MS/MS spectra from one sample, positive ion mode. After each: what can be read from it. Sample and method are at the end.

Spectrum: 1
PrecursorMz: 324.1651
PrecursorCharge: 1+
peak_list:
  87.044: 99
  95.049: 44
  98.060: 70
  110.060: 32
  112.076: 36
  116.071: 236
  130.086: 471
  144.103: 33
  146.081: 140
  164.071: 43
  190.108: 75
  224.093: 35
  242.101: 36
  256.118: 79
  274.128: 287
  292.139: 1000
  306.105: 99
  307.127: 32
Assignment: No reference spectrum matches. Formula: undetermined. Low-mass fragments fit 146.081 C6H12NO3+, 130.086 C6H12NO2+, 116.071 C5H10NO2+, 98.060 C5H8NO+, 87.044 C4H7O2+. Eluted at 1.0 min.

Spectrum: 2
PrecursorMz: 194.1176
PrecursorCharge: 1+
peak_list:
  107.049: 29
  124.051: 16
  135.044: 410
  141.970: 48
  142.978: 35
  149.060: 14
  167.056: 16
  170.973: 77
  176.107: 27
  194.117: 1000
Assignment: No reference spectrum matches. Formula: undetermined. Low-mass fragments fit 107.049 C7H7O+. Eluted at 1.1 min.

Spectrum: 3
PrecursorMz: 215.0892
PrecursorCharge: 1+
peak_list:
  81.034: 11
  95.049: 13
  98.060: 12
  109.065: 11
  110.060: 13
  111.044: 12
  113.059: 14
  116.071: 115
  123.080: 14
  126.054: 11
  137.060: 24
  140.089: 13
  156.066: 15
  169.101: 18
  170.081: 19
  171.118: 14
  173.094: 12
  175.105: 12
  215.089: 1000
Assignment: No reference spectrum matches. Formula: undetermined. Low-mass fragments fit 170.081 C8H12NO3+, 169.101 C13H13+, 156.066 C7H10NO3+, 113.059 C6H9O2+, 110.060 C6H8NO+. Eluted at 1.2 min.

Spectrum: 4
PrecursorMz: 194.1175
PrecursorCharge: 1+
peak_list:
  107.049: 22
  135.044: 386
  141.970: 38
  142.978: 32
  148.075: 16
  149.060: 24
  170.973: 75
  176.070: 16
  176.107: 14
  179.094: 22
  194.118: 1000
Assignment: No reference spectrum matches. Formula: undetermined. Low-mass fragments fit 107.049 C7H7O+. Eluted at 1.2 min.

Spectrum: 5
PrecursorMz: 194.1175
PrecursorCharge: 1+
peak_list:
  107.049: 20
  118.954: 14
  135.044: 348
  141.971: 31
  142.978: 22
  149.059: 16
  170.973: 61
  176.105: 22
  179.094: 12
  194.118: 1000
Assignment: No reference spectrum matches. Formula: undetermined. Low-mass fragments fit 107.049 C7H7O+. Eluted at 1.4 min.

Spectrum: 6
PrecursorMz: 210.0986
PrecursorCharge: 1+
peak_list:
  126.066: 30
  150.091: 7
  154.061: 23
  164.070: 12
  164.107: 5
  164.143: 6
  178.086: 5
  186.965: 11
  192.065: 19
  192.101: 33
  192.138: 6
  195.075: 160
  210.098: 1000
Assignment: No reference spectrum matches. Formula: undetermined. Low-mass fragments fit 154.061 C6H8N3O2+, 126.066 C5H8N3O+. Eluted at 1.6 min.

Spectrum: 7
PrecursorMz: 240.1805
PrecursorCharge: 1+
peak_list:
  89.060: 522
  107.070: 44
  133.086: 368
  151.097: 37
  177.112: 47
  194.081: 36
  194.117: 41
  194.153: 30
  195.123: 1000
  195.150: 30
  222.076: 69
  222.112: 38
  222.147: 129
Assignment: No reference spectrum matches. Formula: undetermined. Eluted at 1.6 min.

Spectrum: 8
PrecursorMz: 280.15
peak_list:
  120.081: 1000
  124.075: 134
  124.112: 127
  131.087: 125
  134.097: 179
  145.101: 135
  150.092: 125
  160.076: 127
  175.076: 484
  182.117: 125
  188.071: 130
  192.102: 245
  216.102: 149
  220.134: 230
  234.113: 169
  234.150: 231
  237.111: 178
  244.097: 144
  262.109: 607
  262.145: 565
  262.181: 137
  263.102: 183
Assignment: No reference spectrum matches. Formula: undetermined. Low-mass fragments fit 134.097 C9H12N+, 124.112 C8H14N+, 124.075 C7H10NO+. Eluted at 1.7 min.

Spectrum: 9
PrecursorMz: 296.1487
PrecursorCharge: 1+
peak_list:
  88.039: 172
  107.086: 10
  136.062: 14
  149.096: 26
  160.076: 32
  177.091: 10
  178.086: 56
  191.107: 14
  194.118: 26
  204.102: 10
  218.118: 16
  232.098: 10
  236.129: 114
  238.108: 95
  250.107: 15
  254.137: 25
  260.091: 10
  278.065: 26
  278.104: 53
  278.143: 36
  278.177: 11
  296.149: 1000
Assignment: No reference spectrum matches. Formula: undetermined. Low-mass fragments fit 149.096 C10H13O+, 136.062 C5H6N5+, 107.086 C8H11+, 88.039 C3H6NO2+. Eluted at 1.8 min.

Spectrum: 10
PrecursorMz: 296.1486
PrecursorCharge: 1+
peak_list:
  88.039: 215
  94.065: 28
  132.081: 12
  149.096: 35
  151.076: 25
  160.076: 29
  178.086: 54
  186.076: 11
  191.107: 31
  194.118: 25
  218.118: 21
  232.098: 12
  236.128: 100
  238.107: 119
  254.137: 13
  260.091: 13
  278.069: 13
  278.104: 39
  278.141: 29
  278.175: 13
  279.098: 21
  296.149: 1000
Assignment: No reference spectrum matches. Formula: undetermined. Low-mass fragments fit 151.076 C9H11O2+, 149.096 C10H13O+, 132.081 C9H10N+, 94.065 C6H8N+, 88.039 C3H6NO2+. Eluted at 1.9 min.

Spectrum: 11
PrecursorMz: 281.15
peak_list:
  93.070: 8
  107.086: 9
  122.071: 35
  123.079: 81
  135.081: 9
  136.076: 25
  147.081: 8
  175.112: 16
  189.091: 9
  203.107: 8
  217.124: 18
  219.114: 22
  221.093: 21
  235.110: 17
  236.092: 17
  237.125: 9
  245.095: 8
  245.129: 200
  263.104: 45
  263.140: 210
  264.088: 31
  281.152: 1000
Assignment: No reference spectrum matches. Formula: undetermined. Low-mass fragments fit 122.071 C6H8N3+. Eluted at 1.9 min.

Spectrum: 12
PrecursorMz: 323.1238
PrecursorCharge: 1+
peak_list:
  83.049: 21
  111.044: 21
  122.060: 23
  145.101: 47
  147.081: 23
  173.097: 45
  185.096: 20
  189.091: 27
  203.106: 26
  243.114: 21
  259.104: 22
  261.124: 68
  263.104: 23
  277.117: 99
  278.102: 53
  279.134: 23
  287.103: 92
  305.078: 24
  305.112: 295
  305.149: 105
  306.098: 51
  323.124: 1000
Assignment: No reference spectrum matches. Formula: undetermined. Low-mass fragments fit 122.060 C7H8NO+, 111.044 C6H7O2+, 83.049 C5H7O+. Eluted at 1.9 min.

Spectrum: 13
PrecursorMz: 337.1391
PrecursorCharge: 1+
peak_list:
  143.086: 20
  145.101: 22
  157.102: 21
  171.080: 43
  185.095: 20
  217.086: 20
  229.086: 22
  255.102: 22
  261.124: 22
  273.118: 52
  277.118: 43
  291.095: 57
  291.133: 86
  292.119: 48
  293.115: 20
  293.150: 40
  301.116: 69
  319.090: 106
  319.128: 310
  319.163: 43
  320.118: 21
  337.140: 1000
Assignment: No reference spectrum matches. Formula: undetermined. Low-mass fragments fit 143.086 C11H11+. Eluted at 2.0 min.

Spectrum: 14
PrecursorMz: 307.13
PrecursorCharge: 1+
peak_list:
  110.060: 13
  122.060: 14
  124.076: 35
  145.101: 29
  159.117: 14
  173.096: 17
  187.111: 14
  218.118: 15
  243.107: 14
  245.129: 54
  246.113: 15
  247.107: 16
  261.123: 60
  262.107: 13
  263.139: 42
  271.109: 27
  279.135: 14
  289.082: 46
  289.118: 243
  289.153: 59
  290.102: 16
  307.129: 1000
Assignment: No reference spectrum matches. Formula: undetermined. Low-mass fragments fit 159.117 C12H15+, 124.076 C7H10NO+, 122.060 C7H8NO+, 110.060 C6H8NO+. Eluted at 2.0 min.

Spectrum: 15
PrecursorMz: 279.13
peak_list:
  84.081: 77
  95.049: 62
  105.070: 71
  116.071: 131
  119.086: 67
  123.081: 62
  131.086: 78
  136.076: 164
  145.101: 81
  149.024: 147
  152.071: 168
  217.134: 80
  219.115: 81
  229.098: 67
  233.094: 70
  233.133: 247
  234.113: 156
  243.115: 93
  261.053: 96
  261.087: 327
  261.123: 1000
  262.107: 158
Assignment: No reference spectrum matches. Formula: undetermined. Low-mass fragments fit 152.071 C8H10NO2+, 136.076 C8H10NO+, 116.071 C5H10NO2+, 105.070 C8H9+, 84.081 C5H10N+. Eluted at 2.0 min.

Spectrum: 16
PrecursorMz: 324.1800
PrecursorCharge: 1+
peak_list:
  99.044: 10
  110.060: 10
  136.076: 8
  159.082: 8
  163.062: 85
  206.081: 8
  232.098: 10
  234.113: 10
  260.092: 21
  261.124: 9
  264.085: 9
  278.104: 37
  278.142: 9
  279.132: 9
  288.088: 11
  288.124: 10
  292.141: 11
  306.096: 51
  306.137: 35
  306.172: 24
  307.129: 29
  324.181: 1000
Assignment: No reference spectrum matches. Formula: undetermined. Low-mass fragments fit 136.076 C8H10NO+, 110.060 C6H8NO+, 99.044 C5H7O2+. Eluted at 2.1 min.

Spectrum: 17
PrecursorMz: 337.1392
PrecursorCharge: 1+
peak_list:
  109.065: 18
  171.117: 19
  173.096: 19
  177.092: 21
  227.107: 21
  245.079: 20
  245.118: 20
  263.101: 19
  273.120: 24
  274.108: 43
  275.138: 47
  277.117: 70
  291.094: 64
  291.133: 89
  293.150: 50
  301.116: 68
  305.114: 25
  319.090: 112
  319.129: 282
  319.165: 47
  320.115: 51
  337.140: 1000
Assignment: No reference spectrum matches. Formula: undetermined. Low-mass fragments fit 171.117 C13H15+, 109.065 C7H9O+. Eluted at 2.1 min.

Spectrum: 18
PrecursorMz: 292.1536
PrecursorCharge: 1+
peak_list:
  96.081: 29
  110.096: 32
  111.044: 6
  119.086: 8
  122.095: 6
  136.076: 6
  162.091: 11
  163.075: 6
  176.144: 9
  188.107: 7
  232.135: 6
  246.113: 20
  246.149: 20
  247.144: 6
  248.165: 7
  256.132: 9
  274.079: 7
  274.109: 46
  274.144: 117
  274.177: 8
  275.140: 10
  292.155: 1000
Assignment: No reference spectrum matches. Formula: undetermined. Low-mass fragments fit 119.086 C9H11+, 110.096 C7H12N+, 96.081 C6H10N+. Eluted at 2.1 min.

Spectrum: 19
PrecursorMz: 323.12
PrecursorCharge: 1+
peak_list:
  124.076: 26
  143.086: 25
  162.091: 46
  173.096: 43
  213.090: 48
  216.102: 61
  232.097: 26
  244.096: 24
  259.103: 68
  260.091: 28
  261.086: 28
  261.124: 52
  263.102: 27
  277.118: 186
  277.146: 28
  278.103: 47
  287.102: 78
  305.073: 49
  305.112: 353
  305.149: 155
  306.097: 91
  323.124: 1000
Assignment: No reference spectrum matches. Formula: undetermined. Low-mass fragments fit 143.086 C11H11+, 124.076 C7H10NO+. Eluted at 2.1 min.

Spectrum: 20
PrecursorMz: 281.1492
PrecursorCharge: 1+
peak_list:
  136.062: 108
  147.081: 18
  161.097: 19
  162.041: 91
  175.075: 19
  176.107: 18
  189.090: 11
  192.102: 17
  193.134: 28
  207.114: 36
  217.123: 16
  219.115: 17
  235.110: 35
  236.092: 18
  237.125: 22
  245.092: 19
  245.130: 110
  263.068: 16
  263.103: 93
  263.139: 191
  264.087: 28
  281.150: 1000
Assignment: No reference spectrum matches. Formula: undetermined. Low-mass fragments fit 136.062 C5H6N5+. Eluted at 2.2 min.

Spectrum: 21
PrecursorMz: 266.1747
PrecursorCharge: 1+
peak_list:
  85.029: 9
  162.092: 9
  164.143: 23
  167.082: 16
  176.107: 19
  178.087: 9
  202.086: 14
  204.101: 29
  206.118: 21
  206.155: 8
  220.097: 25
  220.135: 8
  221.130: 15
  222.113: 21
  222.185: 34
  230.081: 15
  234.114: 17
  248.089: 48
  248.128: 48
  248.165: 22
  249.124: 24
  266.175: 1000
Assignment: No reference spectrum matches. Formula: undetermined. Low-mass fragments fit 164.143 C11H18N+, 85.029 C4H5O2+. Eluted at 2.2 min.

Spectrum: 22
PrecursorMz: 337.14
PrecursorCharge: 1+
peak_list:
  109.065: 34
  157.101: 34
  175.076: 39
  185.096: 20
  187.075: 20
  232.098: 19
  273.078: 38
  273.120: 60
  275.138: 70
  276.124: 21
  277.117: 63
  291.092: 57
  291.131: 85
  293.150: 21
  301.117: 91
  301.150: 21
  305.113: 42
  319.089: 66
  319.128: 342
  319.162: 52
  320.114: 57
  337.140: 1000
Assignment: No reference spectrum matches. Formula: undetermined. Low-mass fragments fit 109.065 C7H9O+. Eluted at 2.2 min.

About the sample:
Source given for the study: environmental samples
Acquired on: Q Exactive
Study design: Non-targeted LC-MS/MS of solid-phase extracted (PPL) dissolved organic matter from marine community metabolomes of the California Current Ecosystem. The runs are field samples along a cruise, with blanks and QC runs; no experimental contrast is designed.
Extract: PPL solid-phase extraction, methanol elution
Latitude and longitude as deposited: 34.85 N, 121.53 W
Method: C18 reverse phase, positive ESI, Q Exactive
Material: seawater dissolved organic matter
Data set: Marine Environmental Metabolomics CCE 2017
